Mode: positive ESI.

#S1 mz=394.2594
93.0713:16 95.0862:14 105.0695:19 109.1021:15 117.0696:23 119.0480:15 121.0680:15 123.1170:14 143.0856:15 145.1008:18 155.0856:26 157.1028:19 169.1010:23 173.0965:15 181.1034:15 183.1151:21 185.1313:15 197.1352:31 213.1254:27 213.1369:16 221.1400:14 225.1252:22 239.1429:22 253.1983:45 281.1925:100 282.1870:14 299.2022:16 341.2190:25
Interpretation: Ion formula C22H36NO5+; adduct and structure open. This scan alone may not settle the call. Eluted at 8.4 min.

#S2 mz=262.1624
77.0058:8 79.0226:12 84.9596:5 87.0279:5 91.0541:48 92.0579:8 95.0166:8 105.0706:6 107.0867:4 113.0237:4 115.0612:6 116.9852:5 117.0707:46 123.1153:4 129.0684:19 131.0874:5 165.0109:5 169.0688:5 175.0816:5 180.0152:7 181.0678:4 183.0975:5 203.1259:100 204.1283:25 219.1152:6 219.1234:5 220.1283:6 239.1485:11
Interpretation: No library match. Formula: undetermined. Fragments with one fitting formula: 117.0707 C9H9+, 105.0706 C8H9+, 91.0541 C7H7+. Eluted at 8.4 min.

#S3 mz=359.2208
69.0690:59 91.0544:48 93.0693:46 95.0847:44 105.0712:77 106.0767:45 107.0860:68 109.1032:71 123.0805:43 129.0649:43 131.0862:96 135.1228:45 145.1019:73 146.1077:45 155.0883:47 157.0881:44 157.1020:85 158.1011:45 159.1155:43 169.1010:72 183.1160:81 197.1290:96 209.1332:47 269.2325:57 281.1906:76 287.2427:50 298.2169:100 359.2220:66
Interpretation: Ion formula C22H31O4+; adduct and structure open. Eluted at 8.4 min.

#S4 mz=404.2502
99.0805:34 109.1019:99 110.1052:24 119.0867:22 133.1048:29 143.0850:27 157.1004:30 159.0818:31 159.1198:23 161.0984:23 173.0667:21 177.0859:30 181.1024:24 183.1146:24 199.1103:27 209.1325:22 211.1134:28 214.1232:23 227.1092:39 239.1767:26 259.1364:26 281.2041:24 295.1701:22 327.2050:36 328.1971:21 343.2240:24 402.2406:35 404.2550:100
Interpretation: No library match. Formula: undetermined. Fragments with one fitting formula: 157.1004 C12H13+, 143.0850 C11H11+, 109.1019 C8H13+. Eluted at 8.6 min.

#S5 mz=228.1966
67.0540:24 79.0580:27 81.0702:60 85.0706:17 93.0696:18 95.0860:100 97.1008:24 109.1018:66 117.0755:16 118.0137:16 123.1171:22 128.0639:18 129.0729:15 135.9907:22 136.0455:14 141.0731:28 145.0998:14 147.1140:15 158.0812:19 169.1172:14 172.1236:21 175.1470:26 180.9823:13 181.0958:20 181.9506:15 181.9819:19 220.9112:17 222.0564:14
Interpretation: Ion formula C13H26NO2+; adduct and structure open. This scan alone may not settle the call. Some main peaks are unassigned, so the spectrum may be mixed. Eluted at 8.5 min.

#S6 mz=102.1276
46.0653:16[C2H8N+] 50.9797:3 58.0643:71[C3H8N+] 59.0596:4 59.0683:7 60.9565:5 72.0802:10[C4H10N+] 74.0953:16 82.0646:5 88.0293:20 95.0190:3 97.0123:35 99.0130:5 100.0229:4 102.1276:100[precursor]
Interpretation: [M+H]+ of C6H15N; best candidate, uncertain: Triethylamine, CCN(CC)CC. Class: Organonitrogen compounds. This scan alone may not settle the call. Estimated probability 0.63. Eluted at 8.4 min.
Possible structures for C6H15N [M+H]+ (probability): Triethylamine, CCN(CC)CC (63%) | other (37%)

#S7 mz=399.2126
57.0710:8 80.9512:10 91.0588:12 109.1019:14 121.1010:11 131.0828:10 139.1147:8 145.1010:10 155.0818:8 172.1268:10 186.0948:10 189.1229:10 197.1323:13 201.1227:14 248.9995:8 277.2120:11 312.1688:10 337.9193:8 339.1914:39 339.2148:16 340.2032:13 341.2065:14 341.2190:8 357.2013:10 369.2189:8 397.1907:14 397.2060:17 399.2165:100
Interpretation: Best ion formula, uncertain: C22H32NaO5+. Eluted at 8.5 min.

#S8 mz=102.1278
46.0646:25[C2H8N+] 49.9232:6 56.0498:15 58.0646:42[C3H8N+] 59.0566:7 60.0449:6 68.0485:6 72.0801:6[C4H10N+] 74.0969:16[C4H12N+] 74.9755:3 79.0181:3 80.0358:5 82.0121:3 85.0161:3 88.0228:8 89.9998:3 92.9866:6 97.0070:8 98.0117:4 99.0261:4 102.1272:100[precursor]
Interpretation: [M+H]+ of C6H15N; best candidate, uncertain: Triethylamine, CCN(CC)CC. Class: Organonitrogen compounds. Estimated probability 0.64. Eluted at 8.4 min.
Possible structures for C6H15N [M+H]+ (probability): Triethylamine, CCN(CC)CC (64%) | other (36%)

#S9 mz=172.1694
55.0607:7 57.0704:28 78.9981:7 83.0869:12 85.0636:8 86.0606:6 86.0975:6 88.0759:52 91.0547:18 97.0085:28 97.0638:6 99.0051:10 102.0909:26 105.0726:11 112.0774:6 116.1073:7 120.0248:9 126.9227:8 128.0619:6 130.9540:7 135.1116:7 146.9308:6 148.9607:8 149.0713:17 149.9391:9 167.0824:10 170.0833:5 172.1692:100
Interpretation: C10H22NO+; most likely C10H21NO as [M+H]+. No structure assigned. Eluted at 8.5 min.

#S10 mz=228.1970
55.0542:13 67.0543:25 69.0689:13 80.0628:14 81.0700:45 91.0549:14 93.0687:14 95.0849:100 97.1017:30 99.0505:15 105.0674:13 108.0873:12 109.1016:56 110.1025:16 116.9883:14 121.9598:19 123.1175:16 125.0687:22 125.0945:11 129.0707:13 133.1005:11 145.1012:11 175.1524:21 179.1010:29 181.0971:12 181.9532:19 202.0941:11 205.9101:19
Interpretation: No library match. Formula: undetermined. Fragments with one fitting formula: 123.1175 C9H15+, 109.1016 C8H13+, 97.1017 C7H13+, 95.0849 C7H11+, 81.0700 C6H9+, 67.0543 C5H7+, 55.0542 C4H7+. Eluted at 8.5 min.

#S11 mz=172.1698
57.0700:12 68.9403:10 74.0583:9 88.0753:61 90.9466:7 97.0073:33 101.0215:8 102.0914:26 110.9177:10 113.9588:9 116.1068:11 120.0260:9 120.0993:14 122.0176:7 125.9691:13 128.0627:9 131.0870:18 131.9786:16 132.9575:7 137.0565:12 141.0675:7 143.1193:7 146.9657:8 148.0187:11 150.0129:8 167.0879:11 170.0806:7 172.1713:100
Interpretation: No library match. Formula: undetermined. Mass differences fit C4H8 to 116.1068. Fragments with one fitting formula: 102.0914 C5H12NO+, 88.0753 C4H10NO+, 57.0700 C4H9+. Eluted at 8.5 min.

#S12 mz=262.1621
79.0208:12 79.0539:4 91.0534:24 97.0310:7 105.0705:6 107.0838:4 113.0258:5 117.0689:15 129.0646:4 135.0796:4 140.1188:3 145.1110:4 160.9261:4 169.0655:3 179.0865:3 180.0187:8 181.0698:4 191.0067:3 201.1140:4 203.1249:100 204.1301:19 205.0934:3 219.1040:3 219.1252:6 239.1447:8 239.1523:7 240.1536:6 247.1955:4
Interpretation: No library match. Formula: undetermined. Fragments with one fitting formula: 117.0689 C9H9+, 105.0705 C8H9+, 91.0534 C7H7+. Eluted at 8.6 min.

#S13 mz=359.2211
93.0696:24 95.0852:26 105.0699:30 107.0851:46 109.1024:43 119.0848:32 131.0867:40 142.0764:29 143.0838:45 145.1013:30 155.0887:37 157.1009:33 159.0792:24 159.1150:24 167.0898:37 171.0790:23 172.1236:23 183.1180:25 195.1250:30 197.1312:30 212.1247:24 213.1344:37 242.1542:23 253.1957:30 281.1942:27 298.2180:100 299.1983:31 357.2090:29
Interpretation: Ion formula C22H31O4+; adduct and structure open. Eluted at 8.4 min.

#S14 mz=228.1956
57.0329:5[C3H5O+] 67.0539:7[C5H7+] 79.0522:6 81.0734:19 82.0753:6 83.0851:13[C6H11+] 85.0687:10 86.0974:7[C5H12N+] 91.0549:9[C7H7+] 93.0723:10 95.0848:100[C7H11+] 96.0885:8 97.1020:22[C7H13+] 105.0690:5[C8H9+] 107.0870:12 109.1010:36[C8H13+] 110.1063:7 118.9428:8 121.1007:8[C9H13+] 123.1153:8 127.0076:6 133.0993:15 137.0965:13 141.0736:7 167.0910:7 175.1470:8 181.1016:9 204.9749:8
Interpretation: Ion formula C13H26NO2+; adduct and structure open. This scan alone may not settle the call. Estimated probability 0.97. Eluted at 8.4 min.

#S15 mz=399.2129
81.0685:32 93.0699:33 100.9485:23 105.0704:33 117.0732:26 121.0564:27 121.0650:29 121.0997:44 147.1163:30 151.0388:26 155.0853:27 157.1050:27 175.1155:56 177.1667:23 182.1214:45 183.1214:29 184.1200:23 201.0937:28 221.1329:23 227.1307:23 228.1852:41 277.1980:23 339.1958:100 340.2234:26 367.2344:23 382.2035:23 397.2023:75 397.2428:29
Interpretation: C22H32NaO5+; most likely C22H32O5 as [M+Na]+. No structure assigned. Eluted at 8.5 min.

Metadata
Organism: Dictyotales
MS platform: UHPLC-ESI-MS qTof
Preparation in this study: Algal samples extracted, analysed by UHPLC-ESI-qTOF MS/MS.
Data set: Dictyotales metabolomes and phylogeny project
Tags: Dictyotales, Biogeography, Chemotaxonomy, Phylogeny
